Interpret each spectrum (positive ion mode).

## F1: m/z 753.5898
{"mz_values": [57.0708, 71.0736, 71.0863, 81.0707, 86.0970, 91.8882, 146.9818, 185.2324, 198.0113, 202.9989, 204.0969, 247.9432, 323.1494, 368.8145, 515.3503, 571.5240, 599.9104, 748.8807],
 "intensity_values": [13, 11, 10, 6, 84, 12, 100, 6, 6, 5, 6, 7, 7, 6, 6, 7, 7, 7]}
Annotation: Likely the lipid SM 36:1;O2 (C41H83N2O6P, [M+Na]+). Estimated probability 0.80. Observed at 7.3 min.
Peak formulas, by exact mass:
- 57.0708 C4H9+
- 71.0863 C5H11+
- 81.0707 C6H9+
- 86.0970 C5H12N+
- 146.9818 C2H5NaO4P+
- 515.3503 C28H52O6P+

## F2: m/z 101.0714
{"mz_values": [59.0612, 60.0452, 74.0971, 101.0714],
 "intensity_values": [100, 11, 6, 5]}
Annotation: C4H9N2O+; most likely C4H8N2O as [M+H]+. No structure assigned. Likely class: Carboxylic acids and derivatives. Estimated probability 0.82. Observed at 7.3 min.
Chance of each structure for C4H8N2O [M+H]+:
- N-(1-aminoethylidene)acetamide, CC(=O)N=C(C)N 0.20
- N-(methyliminomethyl)acetamide, CN=CNC(C)=O 0.05
- none of these 0.75
Peak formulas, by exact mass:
- 59.0612 C2H7N2+ loss of C2H2O
- 60.0452 C2H6NO+ loss of C2H3N
- 101.0714 C4H9N2O+ precursor

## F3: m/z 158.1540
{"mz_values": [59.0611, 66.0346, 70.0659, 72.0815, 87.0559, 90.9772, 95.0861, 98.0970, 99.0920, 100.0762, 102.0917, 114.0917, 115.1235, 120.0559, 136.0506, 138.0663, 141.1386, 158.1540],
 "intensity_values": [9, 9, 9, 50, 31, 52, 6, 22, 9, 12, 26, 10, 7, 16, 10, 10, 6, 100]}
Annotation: C9H20NO+; most likely C9H19NO as [M+H]+. No structure assigned. Observed at 7.3 min.

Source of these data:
Organism or sample type: Homo sapiens
Instrument: Q Exactive
Study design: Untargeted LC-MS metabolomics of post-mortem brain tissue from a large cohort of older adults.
Sample metadata: material: brain tissue
Project: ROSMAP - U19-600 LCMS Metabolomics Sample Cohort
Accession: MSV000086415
